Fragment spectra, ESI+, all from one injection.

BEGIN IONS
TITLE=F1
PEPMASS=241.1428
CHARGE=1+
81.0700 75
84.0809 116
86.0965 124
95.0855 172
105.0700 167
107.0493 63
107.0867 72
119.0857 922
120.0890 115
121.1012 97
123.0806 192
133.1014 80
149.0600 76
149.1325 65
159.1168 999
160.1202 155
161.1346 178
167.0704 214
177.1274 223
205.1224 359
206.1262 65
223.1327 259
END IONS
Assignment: Precursor loses H2O to 223.1327, 2 H2O to 205.1224, CH2O2 + H2O to 177.1274, C6H10O4 to 95.0855. Small ions: 149.1325 C11H17+, 133.1014 C10H13+, 119.0857 C9H11+, 107.0867 C8H11+, 105.0700 C8H9+, 95.0855 C7H11+, 86.0965 C5H12N+, 84.0809 C5H10N+, 81.0700 C6H9+. Retention time: 2.9 min.

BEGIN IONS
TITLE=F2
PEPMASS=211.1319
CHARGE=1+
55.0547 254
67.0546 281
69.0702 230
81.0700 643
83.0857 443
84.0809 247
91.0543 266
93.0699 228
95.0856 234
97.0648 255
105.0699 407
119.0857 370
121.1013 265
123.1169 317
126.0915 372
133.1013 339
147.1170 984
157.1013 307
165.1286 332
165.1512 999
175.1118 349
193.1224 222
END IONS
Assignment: Precursor loses H2O to 193.1224, 2 H2O to 175.1118, 3 H2O to 157.1013, CH2O2 + H2O to 147.1170. Small ions: 147.1170 C11H15+, 133.1013 C10H13+, 123.1169 C9H15+, 119.0857 C9H11+, 105.0699 C8H9+, 95.0856 C7H11+, 93.0699 C7H9+, 91.0543 C7H7+, 83.0857 C6H11+, 81.0700 C6H9+, 69.0702 C5H9+, 67.0546 C5H7+, 55.0547 C4H7+. Retention time: 3.0 min.

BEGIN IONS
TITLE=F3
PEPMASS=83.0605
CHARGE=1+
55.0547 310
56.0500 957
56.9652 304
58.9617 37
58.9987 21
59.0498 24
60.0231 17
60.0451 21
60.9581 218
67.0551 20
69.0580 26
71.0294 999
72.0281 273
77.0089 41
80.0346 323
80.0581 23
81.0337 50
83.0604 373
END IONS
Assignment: The ion is C4H7N2+. A better scan would help confirm this. Much of the strong signal is not assigned to this ion. Retention time: 3.0 min.

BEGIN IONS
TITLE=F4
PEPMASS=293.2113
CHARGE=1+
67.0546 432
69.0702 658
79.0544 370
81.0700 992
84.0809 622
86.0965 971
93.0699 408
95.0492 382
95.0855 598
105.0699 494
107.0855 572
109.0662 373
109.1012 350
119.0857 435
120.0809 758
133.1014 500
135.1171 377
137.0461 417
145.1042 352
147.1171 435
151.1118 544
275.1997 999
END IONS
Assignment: Precursor loses H2O to 275.1997. Small ions: 147.1171 C11H15+, 135.1171 C10H15+, 133.1014 C10H13+, 119.0857 C9H11+, 109.1012 C8H13+, 109.0662 C7H9O+, 107.0855 C8H11+, 105.0699 C8H9+, 95.0855 C7H11+, 93.0699 C7H9+, 86.0965 C5H12N+, 84.0809 C5H10N+, 81.0700 C6H9+, 79.0544 C6H7+, 69.0702 C5H9+, 67.0546 C5H7+. Retention time: 3.0 min.

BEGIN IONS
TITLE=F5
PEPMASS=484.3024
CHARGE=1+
70.0654 166 C4H8N+
72.0810 101 C4H10N+
83.0605 34 C4H7N2+
84.0446 29 C4H6NO+
84.0809 52 C5H10N+
86.0965 287 C5H12N+
95.0604 72 C5H7N2+
110.0714 539 C5H8N3+
111.0744 31
112.0871 58 C5H10N3+
116.0708 35 C5H10NO2+
120.0809 88 C8H10N+
136.0760 25 C8H10NO+
139.1120 23 C9H15O+
156.0768 306 C6H10N3O2+
187.1443 44 C9H19N2O2+
420.2866 51 C23H38N3O4+
438.2966 167 C23H40N3O5+
439.2993 51
466.2921 81 C24H40N3O6+
467.2946 23
484.3023 999 C24H42N3O7+ precursor
END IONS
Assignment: Likely formula C24H41N3O7 ([M+H]+, ion C24H42N3O7+). Likely class: Carboxylic acids and derivatives. Retention time: 3.0 min.

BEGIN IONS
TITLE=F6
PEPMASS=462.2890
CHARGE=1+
56.0500 101 C3H6N+
61.0110 27
70.0654 69 C4H8N+
71.0858 31
72.0810 50 C4H10N+
84.0809 34
86.0965 238 C5H12N+
97.1012 54 C7H13+
99.0804 28
102.0549 60 C4H8NO2+
104.0528 424 C4H10NS+
120.0809 128 C8H10N+
125.0963 61 C8H13O+
133.0320 446 C5H9O2S+
134.0357 22
150.0584 999 C5H12NO2S+
151.0622 55
152.0539 28
157.1335 32
185.1289 32
189.1123 43 C9H17O4+
279.1698 31
END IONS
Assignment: Best ion formula, uncertain: C23H44NO6S+. A better scan would help confirm this. Retention time: 3.0 min.

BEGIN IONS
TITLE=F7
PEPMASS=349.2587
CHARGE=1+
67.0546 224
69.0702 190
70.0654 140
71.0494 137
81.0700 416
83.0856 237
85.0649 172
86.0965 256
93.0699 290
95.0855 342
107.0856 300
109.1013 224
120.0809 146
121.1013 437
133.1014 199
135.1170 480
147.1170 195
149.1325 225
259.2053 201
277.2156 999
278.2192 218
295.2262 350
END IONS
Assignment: Precursor loses 3 H2O to 295.2262. Small ions: 149.1325 C11H17+, 147.1170 C11H15+, 135.1170 C10H15+, 133.1014 C10H13+, 120.0809 C8H10N+, 109.1013 C8H13+, 107.0856 C8H11+, 95.0855 C7H11+, 93.0699 C7H9+, 86.0965 C5H12N+, 83.0856 C6H11+, 81.0700 C6H9+, 70.0654 C4H8N+, 69.0702 C5H9+, 67.0546 C5H7+. Retention time: 3.0 min.

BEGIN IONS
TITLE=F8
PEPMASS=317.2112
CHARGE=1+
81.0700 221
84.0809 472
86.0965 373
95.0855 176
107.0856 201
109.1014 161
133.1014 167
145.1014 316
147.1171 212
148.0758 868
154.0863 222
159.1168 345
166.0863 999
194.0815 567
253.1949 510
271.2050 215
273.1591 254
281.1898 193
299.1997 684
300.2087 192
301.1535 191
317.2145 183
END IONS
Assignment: Precursor loses H2O to 299.1997, 2 H2O to 281.1898, CH2O2 to 271.2050, CH2O2 + H2O to 253.1949. Small ions: 159.1168 C12H15+, 147.1171 C11H15+, 145.1014 C11H13+, 133.1014 C10H13+, 109.1014 C8H13+, 107.0856 C8H11+, 95.0855 C7H11+, 86.0965 C5H12N+, 84.0809 C5H10N+, 81.0700 C6H9+. Retention time: 3.0 min.

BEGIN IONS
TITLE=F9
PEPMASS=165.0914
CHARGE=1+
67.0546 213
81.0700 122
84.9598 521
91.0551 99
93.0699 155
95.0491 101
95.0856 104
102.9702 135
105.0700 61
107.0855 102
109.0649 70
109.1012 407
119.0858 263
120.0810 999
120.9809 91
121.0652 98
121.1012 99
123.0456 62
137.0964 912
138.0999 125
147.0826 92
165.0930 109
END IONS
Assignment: Precursor loses CO to 137.0964, CH2O2 to 119.0858. Small ions: 120.0810 C8H10N+, 119.0858 C9H11+, 109.1012 C8H13+, 107.0855 C8H11+, 105.0700 C8H9+, 95.0856 C7H11+, 93.0699 C7H9+, 91.0551 C7H7+, 81.0700 C6H9+, 67.0546 C5H7+. Retention time: 3.1 min.

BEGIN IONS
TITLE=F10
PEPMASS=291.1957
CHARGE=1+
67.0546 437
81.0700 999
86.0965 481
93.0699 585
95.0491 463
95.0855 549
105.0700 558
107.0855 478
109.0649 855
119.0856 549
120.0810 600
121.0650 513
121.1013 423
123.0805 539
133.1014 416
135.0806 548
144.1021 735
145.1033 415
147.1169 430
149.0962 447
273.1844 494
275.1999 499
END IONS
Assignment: Precursor loses H2O to 273.1844. Small ions: 147.1169 C11H15+, 133.1014 C10H13+, 119.0856 C9H11+, 107.0855 C8H11+, 105.0700 C8H9+, 95.0855 C7H11+, 93.0699 C7H9+, 86.0965 C5H12N+, 81.0700 C6H9+, 67.0546 C5H7+. Retention time: 3.1 min.

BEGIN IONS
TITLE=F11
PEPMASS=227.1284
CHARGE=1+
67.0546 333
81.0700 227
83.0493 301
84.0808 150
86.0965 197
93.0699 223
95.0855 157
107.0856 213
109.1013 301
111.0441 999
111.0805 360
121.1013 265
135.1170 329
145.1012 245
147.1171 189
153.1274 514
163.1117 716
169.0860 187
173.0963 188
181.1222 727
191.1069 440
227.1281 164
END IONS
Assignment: Precursor loses 2 H2O to 191.1069, CH2O2 to 181.1222, CH2O2 + H2O to 163.1117, C2H2O3 to 153.1274. Small ions: 147.1171 C11H15+, 135.1170 C10H15+, 109.1013 C8H13+, 107.0856 C8H11+, 95.0855 C7H11+, 93.0699 C7H9+, 86.0965 C5H12N+, 84.0808 C5H10N+, 81.0700 C6H9+, 67.0546 C5H7+. Retention time: 3.1 min.

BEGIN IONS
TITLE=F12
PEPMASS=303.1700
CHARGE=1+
69.0702 24
70.0654 31
72.0811 25
81.0700 30
84.0809 29
86.0965 69 C5H12N+
93.0700 20
95.0855 38
96.0807 22
109.1012 24
120.0809 32
121.0649 21
124.0759 214 C7H10NO+
125.0792 21
133.1013 20
138.0918 41 C8H12NO+
180.0800 35
180.1020 999 C10H14NO2+
181.1055 114
257.1281 29
269.1536 21
303.1736 30 C17H23N2O3+ precursor
END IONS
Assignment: Best ion formula, uncertain: C17H23N2O3+. Retention time: 3.1 min.

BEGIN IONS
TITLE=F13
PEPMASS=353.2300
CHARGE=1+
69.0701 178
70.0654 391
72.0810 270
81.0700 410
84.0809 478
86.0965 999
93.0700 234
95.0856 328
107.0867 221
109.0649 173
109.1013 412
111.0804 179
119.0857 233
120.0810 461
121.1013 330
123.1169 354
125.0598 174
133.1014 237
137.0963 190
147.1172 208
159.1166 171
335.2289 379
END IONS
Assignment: Small ions: 147.1172 C11H15+, 133.1014 C10H13+, 123.1169 C9H15+, 120.0810 C8H10N+, 119.0857 C9H11+, 109.1013 C8H13+, 107.0867 C8H11+, 95.0856 C7H11+, 93.0700 C7H9+, 86.0965 C5H12N+, 84.0809 C5H10N+, 81.0700 C6H9+, 72.0810 C4H10N+, 70.0654 C4H8N+, 69.0701 C5H9+. Retention time: 3.1 min.

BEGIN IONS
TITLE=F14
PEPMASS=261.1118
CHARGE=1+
67.0545 79 C5H7+
85.0648 67 C5H9O+
109.1012 110 C8H13+
111.0441 245 C6H7O2+
113.0597 402 C6H9O2+
153.1276 111
163.1116 314 C11H15O+
166.0777 125
173.0960 77 C12H13O+
175.0390 162 C10H7O3+
177.0547 70 C10H9O3+
181.1014 108 C14H13+
181.1223 438
191.1067 562 C12H15O2+
199.1121 124 C14H15O+
205.0497 81 C11H9O4+
209.1173 172
216.1018 345
225.0912 74 C15H13O2+
227.1277 999
243.1011 314 C15H15O3+
261.1115 237 C15H17O4+ precursor
END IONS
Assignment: Likely formula C15H16O4 ([M+H]+, ion C15H17O4+). Retention time: 3.1 min.

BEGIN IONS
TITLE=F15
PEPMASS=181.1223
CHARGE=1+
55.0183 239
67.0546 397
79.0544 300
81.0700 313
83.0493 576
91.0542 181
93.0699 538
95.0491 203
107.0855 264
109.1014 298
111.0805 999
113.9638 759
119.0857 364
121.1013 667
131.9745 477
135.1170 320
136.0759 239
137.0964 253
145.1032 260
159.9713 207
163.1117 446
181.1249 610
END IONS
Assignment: Precursor loses H2O to 163.1117, CH2O2 to 135.1170. Small ions: 135.1170 C10H15+, 119.0857 C9H11+, 109.1014 C8H13+, 107.0855 C8H11+, 93.0699 C7H9+, 91.0542 C7H7+, 81.0700 C6H9+, 79.0544 C6H7+, 67.0546 C5H7+, 55.0183 C3H3O+. Retention time: 3.1 min.

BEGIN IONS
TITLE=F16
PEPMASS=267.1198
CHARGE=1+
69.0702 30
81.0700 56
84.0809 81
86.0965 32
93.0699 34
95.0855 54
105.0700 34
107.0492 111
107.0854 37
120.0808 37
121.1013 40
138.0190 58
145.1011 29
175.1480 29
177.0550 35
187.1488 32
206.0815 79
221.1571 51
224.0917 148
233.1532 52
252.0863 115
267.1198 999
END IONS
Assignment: Small ions: 120.0808 C8H10N+, 107.0854 C8H11+, 105.0700 C8H9+, 95.0855 C7H11+, 93.0699 C7H9+, 86.0965 C5H12N+, 84.0809 C5H10N+, 81.0700 C6H9+, 69.0702 C5H9+. Retention time: 3.1 min.

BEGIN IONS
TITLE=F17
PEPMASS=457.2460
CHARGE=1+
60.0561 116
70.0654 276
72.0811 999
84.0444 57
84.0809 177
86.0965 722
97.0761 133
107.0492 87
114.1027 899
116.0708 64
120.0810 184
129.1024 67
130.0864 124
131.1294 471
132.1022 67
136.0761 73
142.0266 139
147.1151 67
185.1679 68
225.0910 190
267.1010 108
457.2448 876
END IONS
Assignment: Small ions: 131.1294 C5H15N4+, 120.0810 C8H10N+, 116.0708 C5H10NO2+, 97.0761 C5H9N2+, 86.0965 C5H12N+, 84.0809 C5H10N+, 84.0444 C4H6NO+, 72.0811 C4H10N+, 70.0654 C4H8N+. Retention time: 3.1 min.

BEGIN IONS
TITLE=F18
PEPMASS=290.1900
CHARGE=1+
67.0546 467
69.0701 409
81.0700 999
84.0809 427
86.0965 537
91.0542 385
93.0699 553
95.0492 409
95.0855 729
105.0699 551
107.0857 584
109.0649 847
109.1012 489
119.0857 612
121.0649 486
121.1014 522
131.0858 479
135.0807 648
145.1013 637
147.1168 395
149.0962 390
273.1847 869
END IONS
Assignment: Small ions: 147.1168 C11H15+, 145.1013 C11H13+, 131.0858 C10H11+, 119.0857 C9H11+, 109.1012 C8H13+, 107.0857 C8H11+, 105.0699 C8H9+, 95.0855 C7H11+, 93.0699 C7H9+, 91.0542 C7H7+, 86.0965 C5H12N+, 84.0809 C5H10N+, 81.0700 C6H9+, 69.0701 C5H9+, 67.0546 C5H7+. Tentative formulas, best first: C13H28N3O2S+ 0.12. Retention time: 3.1 min.

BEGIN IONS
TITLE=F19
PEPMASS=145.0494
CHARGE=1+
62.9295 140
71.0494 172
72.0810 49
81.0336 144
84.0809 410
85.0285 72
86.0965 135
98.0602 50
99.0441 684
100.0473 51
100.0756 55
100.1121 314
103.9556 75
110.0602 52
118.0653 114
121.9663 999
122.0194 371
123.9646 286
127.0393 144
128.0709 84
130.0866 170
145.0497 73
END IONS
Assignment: Precursor loses H2O to 127.0393, CH2O2 to 99.0441, CH2O2 + H2O to 81.0336, C2H2O3 to 71.0494. Small ions: 85.0285 C4H5O2+. Retention time: 3.1 min.

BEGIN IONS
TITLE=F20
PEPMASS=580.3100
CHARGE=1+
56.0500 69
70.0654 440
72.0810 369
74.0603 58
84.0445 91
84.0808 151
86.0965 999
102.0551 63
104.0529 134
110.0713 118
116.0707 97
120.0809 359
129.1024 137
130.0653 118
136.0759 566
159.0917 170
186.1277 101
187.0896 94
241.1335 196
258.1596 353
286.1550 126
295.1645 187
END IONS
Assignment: Small ions: 130.0653 C9H8N+, 120.0809 C8H10N+, 116.0707 C5H10NO2+, 102.0551 C4H8NO2+, 86.0965 C5H12N+, 84.0808 C5H10N+, 84.0445 C4H6NO+, 74.0603 C3H8NO+, 72.0810 C4H10N+, 70.0654 C4H8N+, 56.0500 C3H6N+. Retention time: 3.1 min.

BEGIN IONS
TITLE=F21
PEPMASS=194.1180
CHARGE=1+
58.0657 64 C3H8N+
67.0546 93 C5H7+
69.0703 59 C5H9+
79.0544 114 C6H7+
81.0700 135 C6H9+
82.0653 121 C5H8N+
91.0542 69 C7H7+
93.0699 163 C7H9+
94.0652 60 C6H8N+
95.0856 87 C7H11+
107.0857 94 C8H11+
121.1016 90
133.1012 110 C10H13+
135.0442 209 C8H7O2+
135.1170 202 C10H15+
138.0552 445 C7H8NO2+
146.0636 277
148.1123 122 C10H14N+
149.1324 55
152.1434 59
177.0549 72
194.1179 999 C11H16NO2+ precursor
END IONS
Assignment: Best ion formula, uncertain: C11H16NO2+. Retention time: 3.1 min.

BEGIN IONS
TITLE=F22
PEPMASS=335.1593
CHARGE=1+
70.0655 174 C4H8N+
72.0811 131 C4H10N+
81.0700 210 C6H9+
84.0809 153 C5H10N+
86.0965 395 C5H12N+
95.0855 149 C7H11+
107.0855 143 C8H11+
109.1013 180 C8H13+
120.0810 184 C8H10N+
121.1012 151
147.1172 150 C11H15+
210.1124 291 C11H16NO3+
243.1129 130 C14H15N2O2+
257.1282 999 C15H17N2O2+
258.1314 195
285.1227 911 C16H17N2O3+
286.1262 204
287.1385 126 C16H19N2O3+
302.1617 859
303.1379 702
303.1690 226
304.1363 130
END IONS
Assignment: Best ion formula, uncertain: C17H23N2O5+. Retention time: 3.1 min.

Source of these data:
Organism or sample type: Mus musculus
Mass spectrometer: Q Exactive
Preparation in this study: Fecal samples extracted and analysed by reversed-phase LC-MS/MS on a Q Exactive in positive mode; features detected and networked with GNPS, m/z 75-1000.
Genotype: Ldlr knockout
Time: age 10 weeks
Material: feces
Medium: high-fat diet
Treatment: air (control)
Health: healthy
Method: RPLC positive mode Q Exactive
Title: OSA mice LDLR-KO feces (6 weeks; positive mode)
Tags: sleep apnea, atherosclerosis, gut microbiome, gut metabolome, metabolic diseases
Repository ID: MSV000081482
